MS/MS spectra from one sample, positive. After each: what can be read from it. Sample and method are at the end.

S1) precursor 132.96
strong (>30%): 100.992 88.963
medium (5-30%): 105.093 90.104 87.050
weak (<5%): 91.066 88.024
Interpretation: Likely inorganic or metal-containing ion. This scan alone may not settle the call. Retention 9.2 min.

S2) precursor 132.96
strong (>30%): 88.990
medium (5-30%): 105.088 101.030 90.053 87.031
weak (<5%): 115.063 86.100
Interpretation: Likely inorganic or metal-containing ion. This scan alone may not settle the call. Retention 9.2 min.

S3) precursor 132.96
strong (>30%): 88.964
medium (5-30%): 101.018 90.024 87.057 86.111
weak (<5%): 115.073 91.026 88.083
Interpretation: Likely inorganic or metal-containing ion. This scan alone may not settle the call. Retention 9.3 min.

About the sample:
Instrument: LTQ Orbitrap Velos (Thermo Scientific)
Study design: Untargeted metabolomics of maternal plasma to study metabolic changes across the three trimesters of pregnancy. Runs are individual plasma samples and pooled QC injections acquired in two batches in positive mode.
Run type: pooled QC
Dataset: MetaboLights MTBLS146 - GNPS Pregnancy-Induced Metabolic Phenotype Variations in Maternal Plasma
